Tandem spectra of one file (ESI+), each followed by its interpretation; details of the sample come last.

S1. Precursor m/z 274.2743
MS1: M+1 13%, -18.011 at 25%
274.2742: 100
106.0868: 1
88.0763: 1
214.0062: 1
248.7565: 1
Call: Composition C16H36NO2+; not identified further. Elutes at 2.2 min. Collision energy 25.
Peak assignments: 274.2742 C16H36NO2+ precursor; 106.0868 C4H12NO2+; 88.0763 C4H10NO+
Candidates, with the chance of each: 30% Palmitic acid, CCCCCCCCCCCCCCCC(=O)O as [M+NH4]+; 7% Lauryldiethanolamine, CCCCCCCCCCCCN(CCO)CCO as [M+H]+; 63% none of these

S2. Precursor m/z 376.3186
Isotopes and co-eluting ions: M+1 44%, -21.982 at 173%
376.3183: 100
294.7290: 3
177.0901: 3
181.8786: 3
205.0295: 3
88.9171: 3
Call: Composition C22H43NNaO2+; not identified further. Another ion of the same compound would help confirm this. Elutes at 2.3 min. Collision energy 25.

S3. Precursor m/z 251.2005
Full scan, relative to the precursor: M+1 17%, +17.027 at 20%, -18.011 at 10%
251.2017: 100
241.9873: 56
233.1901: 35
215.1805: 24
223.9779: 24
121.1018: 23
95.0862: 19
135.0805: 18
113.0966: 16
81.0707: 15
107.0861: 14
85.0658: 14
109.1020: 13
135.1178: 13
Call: Composition C16H27O2+; not identified further. Elutes at 2.4 min. Collision energy 25.
Peak assignments: 251.2017 C16H27O2+ precursor; 215.1805 C16H23+ loss of 2 H2O; 135.1178 C10H15+; 135.0805 C9H11O+; 121.1018 C9H13+; 113.0966 C7H13O+; 109.1020 C8H13+; 107.0861 C8H11+; 95.0862 C7H11+; 85.0658 C5H9O+; 81.0707 C6H9+

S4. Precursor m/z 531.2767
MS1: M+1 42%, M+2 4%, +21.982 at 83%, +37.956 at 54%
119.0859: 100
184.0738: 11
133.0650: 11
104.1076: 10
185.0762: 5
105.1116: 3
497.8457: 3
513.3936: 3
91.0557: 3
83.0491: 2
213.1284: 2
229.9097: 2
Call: Low-mass fragments fit 133.0650 C9H9O+, 119.0859 C9H11+, 104.1076 C5H14NO+. Elutes at 2.2 min. Collision energy 25.

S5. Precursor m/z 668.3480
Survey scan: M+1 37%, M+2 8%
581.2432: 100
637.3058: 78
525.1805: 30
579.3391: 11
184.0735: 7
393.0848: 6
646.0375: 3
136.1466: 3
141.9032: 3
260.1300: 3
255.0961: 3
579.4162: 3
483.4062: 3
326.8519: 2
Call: Ranked ion formulas (unconfirmed): C34H54NO10S+ 0.09. Elutes at 2.1 min. Collision energy 25.

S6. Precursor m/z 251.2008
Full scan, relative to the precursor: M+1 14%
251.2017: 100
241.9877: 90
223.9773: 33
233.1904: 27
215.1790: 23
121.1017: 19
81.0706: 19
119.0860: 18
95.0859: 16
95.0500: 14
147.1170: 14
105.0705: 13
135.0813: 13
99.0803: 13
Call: Composition C16H27O2+; not identified further. Elutes at 2.2 min. Collision energy 25.
Peak assignments: 251.2017 C16H27O2+ precursor; 233.1904 C16H25O+ loss of H2O; 147.1170 C11H15+; 135.0813 C9H11O+; 121.1017 C9H13+; 119.0860 C9H11+; 105.0705 C8H9+; 99.0803 C6H11O+; 95.0859 C7H11+; 95.0500 C6H7O+; 81.0706 C6H9+

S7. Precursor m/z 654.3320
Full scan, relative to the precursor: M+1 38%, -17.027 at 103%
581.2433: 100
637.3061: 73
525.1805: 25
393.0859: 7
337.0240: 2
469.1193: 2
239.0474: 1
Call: Ion formula probably C33H54NO8P2+. Elutes at 2.1 min. Collision energy 25.

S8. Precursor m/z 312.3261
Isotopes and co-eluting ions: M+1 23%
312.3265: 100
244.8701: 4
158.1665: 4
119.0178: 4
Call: Ion formula probably C20H42NO+. A better scan would help confirm this. Elutes at 2.2 min. Collision energy 25.

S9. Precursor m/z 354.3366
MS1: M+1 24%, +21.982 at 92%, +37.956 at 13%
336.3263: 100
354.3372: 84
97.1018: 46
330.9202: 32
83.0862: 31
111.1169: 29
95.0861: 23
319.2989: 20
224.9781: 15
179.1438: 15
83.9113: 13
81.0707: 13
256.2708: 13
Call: Composition C22H44NO2+; not identified further. Elutes at 2.4 min. Collision energy 25.

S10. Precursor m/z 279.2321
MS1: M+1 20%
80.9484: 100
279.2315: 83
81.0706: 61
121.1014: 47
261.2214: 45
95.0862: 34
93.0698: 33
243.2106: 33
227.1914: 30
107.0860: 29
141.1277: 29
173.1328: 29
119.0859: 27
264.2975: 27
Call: Low-mass fragments fit 141.1277 C9H17O+, 121.1014 C9H13+, 119.0859 C9H11+, 107.0860 C8H11+, 95.0862 C7H11+, 81.0706 C6H9+. Elutes at 2.2 min. Collision energy 25.

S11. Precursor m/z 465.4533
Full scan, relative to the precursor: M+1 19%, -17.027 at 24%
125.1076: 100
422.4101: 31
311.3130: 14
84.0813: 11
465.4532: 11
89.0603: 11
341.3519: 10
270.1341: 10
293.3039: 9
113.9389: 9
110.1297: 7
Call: Low-mass fragments fit 125.1076 C7H13N2+, 89.0603 C4H9O2+, 84.0813 C5H10N+. Elutes at 2.3 min. Collision energy 25.

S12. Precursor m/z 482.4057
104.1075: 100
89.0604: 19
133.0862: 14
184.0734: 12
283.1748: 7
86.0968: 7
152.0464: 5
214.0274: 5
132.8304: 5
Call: Ion formula probably C25H56NO7+. The spectrum may be mixed. Elutes at 2.3 min. Collision energy 25.

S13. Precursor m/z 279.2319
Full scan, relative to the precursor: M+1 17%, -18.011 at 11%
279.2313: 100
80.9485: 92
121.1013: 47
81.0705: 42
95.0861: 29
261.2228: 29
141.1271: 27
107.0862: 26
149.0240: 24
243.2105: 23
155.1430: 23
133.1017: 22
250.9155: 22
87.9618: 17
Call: Losses from the precursor: H2O to 261.2228. Low-mass fragments fit 133.1017 C10H13+, 121.1013 C9H13+, 107.0862 C8H11+, 95.0861 C7H11+, 81.0705 C6H9+. Elutes at 2.3 min. Collision energy 25.

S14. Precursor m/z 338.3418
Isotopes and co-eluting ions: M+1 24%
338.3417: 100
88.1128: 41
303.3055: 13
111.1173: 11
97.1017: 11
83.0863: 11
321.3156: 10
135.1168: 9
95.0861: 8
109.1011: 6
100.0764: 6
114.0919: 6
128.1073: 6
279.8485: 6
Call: Likely the lipid FA 22:1 amide (C22H43NO, [M+H]+). Elutes at 2.4 min. Collision energy 25.
Peak assignments: 338.3417 C22H44NO+ precursor; 303.3055 C22H39+ loss of H2O + NH3; 135.1168 C10H15+; 128.1073 C7H14NO+; 114.0919 C6H12NO+; 111.1173 C8H15+; 109.1011 C8H13+; 100.0764 C5H10NO+; 97.1017 C7H13+; 95.0861 C7H11+; 88.1128 C5H14N+; 83.0863 C6H11+

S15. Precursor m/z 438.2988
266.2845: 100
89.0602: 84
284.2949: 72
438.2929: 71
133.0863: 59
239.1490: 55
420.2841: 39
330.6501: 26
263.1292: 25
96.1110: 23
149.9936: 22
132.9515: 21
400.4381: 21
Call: Composition C21H45NO6P+; not identified further. The spectrum may be mixed. Elutes at 2.3 min. Collision energy 25.

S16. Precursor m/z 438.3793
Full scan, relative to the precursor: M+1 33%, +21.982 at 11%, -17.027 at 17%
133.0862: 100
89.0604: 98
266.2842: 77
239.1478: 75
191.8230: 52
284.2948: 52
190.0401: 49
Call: Ion formula probably C23H52NO6+. The call may need more than this one scan. Elutes at 2.4 min. Collision energy 25.

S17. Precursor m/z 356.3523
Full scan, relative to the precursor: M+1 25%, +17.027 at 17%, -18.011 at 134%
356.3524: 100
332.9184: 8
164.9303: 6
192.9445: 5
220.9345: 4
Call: Ion formula probably C22H46NO2+. Elutes at 2.2 min. Collision energy 25.

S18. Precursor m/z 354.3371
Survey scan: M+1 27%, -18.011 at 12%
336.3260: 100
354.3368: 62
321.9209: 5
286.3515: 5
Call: Composition C22H44NO2+; not identified further. A better scan would help confirm this. Elutes at 2.2 min. Collision energy 25.

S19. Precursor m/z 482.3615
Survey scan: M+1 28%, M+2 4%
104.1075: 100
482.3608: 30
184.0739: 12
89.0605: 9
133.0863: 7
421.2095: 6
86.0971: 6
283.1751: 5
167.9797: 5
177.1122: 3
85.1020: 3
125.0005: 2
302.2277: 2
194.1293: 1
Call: Tentatively the lipid LPC O-16:0 (C24H52NO6P, [M+H]+). Elutes at 2.2 min. Collision energy 25.
Peak assignments: 482.3608 C24H53NO6P+ precursor; 184.0739 C5H15NO4P+; 104.1075 C5H14NO+; 86.0971 C5H12N+

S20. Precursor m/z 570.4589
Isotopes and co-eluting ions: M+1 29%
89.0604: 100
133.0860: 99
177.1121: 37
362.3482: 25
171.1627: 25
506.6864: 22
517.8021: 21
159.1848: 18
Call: Ion formula probably C29H64NO9+. Likely class: Organooxygen compounds. Elutes at 2.2 min. Collision energy 25.
Peak assignments: 177.1121 C8H17O4+; 133.0860 C6H13O3+; 89.0604 C4H9O2+

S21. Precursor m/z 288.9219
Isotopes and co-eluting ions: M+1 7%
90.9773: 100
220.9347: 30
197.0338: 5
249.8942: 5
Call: Likely inorganic or metal-containing ion. Elutes at 2.4 min. Collision energy 25.

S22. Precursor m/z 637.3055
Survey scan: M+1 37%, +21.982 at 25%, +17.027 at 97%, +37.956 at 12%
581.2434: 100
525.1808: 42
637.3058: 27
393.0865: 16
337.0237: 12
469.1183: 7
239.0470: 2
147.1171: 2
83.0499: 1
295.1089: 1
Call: Ion formula probably C33H51O8P2+. Another ion of the same compound would help confirm this. Elutes at 2.1 min. Collision energy 25.

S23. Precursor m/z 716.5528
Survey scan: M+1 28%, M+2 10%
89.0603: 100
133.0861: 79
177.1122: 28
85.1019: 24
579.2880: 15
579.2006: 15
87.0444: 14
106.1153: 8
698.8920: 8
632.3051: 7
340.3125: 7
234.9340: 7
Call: Tentatively CCCCCCCCCCCCCCOCCOCCOCCOCCOCCOCCOCCOCCOCCOCCOCCO or a related isomer (C36H74O12, [M+NH4]+). Likely class: Organooxygen compounds. Elutes at 2.3 min. Collision energy 25.
Peak assignments: 177.1122 C8H17O4+; 133.0861 C6H13O3+; 89.0603 C4H9O2+; 87.0444 C4H7O2+; 85.1019 C6H13+
Candidates for C36H74O12 [M+NH4]+, with the chance of each: 65% CCCCCCCCCCCCCCOCCOCCOCCOCCOCCOCCOCCOCCOCCOCCOCCO; 35% none of these

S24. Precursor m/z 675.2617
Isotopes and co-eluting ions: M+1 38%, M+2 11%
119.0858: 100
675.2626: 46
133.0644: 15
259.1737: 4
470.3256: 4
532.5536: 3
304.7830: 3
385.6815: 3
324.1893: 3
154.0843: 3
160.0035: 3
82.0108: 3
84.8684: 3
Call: Tentatively CC(C)(C)c1ccc(OP2(=O)OCC3(CO2)COP(=O)(Oc2ccc(C(C)(C)C)cc2C(C)(C)C)OC3)c(C(C)(C)C)c1 (C33H50O8P2, [M+K]+). Another ion of the same compound would help confirm this. Elutes at 2.1 min. Collision energy 25.
Peak assignments: 675.2626 C33H50KO8P2+ precursor; 119.0858 C9H11+

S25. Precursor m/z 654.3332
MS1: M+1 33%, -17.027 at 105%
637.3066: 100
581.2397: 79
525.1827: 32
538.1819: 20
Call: Tentatively CC(C)(C)c1ccc(OP2(=O)OCC3(CO2)COP(=O)(Oc2ccc(C(C)(C)C)cc2C(C)(C)C)OC3)c(C(C)(C)C)c1 (C33H50O8P2, [M+NH4]+). A better scan would help confirm this. Elutes at 2.3 min. Collision energy 25.
Peak assignments: 637.3066 C33H51O8P2+ loss of NH3; 525.1827 C25H35O8P2+
Candidates for C33H50O8P2 [M+NH4]+, with the chance of each: 58% CC(C)(C)c1ccc(OP2(=O)OCC3(CO2)COP(=O)(Oc2ccc(C(C)(C)C)cc2C(C)(C)C)OC3)c(C(C)(C)C)c1; 42% none of these

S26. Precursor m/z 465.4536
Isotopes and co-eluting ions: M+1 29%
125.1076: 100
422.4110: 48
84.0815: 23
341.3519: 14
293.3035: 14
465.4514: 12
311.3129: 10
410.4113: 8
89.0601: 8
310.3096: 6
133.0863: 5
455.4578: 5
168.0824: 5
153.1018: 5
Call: Low-mass fragments fit 133.0863 C6H13O3+, 125.1076 C7H13N2+, 89.0601 C4H9O2+, 84.0815 C5H10N+. Often a marker: 84.0815 (lysine or pipecolate immonium); isomers are possible. Elutes at 2.2 min. Collision energy 25.

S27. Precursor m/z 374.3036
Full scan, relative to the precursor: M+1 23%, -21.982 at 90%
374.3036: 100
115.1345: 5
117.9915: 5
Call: Composition C22H41NNaO2+; not identified further. Another ion of the same compound would help confirm this. Elutes at 2.3 min. Collision energy 25.

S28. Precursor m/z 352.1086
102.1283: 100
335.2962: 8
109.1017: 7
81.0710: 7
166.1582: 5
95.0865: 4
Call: Ranked ion formulas (unconfirmed): C9H22NO13+ 0.64. If C9H22NO13+: fragments: 109.1017 C8H13+, 95.0865 C7H11+, 81.0710 C6H9+. The spectrum may be mixed. Elutes at 2.2 min. Collision energy 25.

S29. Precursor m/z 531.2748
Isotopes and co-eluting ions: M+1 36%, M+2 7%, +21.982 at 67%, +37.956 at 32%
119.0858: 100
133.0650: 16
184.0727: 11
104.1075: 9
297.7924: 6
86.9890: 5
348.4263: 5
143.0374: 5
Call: Low-mass fragments fit 133.0650 C9H9O+, 119.0858 C9H11+, 104.1075 C5H14NO+. Elutes at 2.3 min. Collision energy 25.

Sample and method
Instrument: Thermo Q Exactive Orbitrap
Method: positive ion mode
Run type: pooled QC
Run details: sample source: Renal cancer cells (RCC4) Factor Value[Ion; chromatography: Reversed phase; ACQUITY UPLC CSH C18 (150 x 2.1mm,1.7um); material: Renal cancer cells (RCC4)
Project: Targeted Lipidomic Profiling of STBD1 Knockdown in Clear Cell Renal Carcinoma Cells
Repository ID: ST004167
